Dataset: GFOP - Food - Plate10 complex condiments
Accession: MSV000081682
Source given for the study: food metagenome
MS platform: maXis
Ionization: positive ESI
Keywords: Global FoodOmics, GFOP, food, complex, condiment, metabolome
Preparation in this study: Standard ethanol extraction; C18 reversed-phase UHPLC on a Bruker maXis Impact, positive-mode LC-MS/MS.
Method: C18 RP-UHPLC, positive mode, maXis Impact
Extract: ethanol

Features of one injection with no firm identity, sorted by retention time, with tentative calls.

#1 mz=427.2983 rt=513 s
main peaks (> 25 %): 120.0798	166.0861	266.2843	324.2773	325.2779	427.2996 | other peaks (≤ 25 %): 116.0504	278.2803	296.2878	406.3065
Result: Ion C23H43N2O3S+, likely [M+H]+ of C23H42N2O3S; structure open. Likely class: Carboxylic acids and derivatives. (p = 0.73).
Peaks: m/z 116.0504 C8H6N+ | m/z 120.0798 C8H10N+ | m/z 166.0861 C9H12NO2+ | m/z 266.2843 C18H36N+ loss of C5H7NO3S | m/z 427.2996 precursor
Possible structures for C23H42N2O3S [M+H]+ (probability): CCCCCC=CCC=CCCCCCCCCNC(CS)C(=O)NCC(=O)O (in silico), p=0.21 | not listed, p=0.79

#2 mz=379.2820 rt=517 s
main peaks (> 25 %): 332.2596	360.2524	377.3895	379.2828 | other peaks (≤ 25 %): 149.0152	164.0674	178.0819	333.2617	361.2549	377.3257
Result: Ion formula C21H40NaO4+; adduct and structure open. Another ion of the same compound would help confirm this. Much of the strong signal is not assigned to this ion.

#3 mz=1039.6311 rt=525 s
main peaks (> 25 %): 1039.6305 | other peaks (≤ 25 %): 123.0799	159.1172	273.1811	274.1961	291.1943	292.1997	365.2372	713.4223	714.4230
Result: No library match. Formula: undetermined. Low-mass fragments fit 159.1172 C12H15+.

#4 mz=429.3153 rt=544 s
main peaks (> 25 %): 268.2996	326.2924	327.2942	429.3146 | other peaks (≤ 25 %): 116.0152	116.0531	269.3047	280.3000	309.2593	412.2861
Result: Ion C23H45N2O3S+, likely [M+H]+ of C23H44N2O3S; structure open. Likely class: Carboxylic acids and derivatives. (p = 0.76).
Peaks: m/z 116.0531 C5H10NS+ | m/z 268.2996 C18H38N+ loss of C5H7NO3S | m/z 280.3000 C19H38N+ loss of C4H7NO3S | m/z 309.2593 C20H37S+ loss of C3H8N2O3 | m/z 412.2861 C23H42NO3S+ loss of NH3 | m/z 429.3146 precursor
Possible structures for C23H44N2O3S [M+H]+ (probability): CCCCCCCCCCCCCCCCCC1NC(C(=O)NCC(=O)O)CS1 (in silico), p=0.10 | CCCCCCCCC=CCCCCCCCCNC(CS)C(=O)NCC(=O)O (in silico), p=0.07 | not listed, p=0.83

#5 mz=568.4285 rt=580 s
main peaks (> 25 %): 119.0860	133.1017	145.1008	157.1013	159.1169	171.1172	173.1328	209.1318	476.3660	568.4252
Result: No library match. Formula: undetermined. Low-mass fragments fit 173.1328 C13H17+, 171.1172 C13H15+, 159.1169 C12H15+, 157.1013 C12H13+, 145.1008 C11H13+, 133.1017 C10H13+, 119.0860 C9H11+.

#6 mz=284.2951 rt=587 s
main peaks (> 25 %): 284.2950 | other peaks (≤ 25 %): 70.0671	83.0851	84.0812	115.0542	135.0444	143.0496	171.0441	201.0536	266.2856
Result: Ion C18H38NO+, likely [M+H]+ of C18H37NO; structure open.

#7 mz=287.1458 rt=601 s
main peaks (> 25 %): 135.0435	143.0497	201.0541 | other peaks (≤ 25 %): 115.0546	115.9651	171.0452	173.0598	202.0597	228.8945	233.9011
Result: Tentative composition C17H20NO3+. The selected precursor is its M+1 isotope peak. (p = 0.66)

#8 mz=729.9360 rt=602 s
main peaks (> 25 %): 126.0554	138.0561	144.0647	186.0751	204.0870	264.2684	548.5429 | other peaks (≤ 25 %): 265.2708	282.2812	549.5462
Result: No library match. Formula: undetermined. Low-mass fragments fit 144.0647 C6H10NO3+, 126.0554 C6H8NO2+.
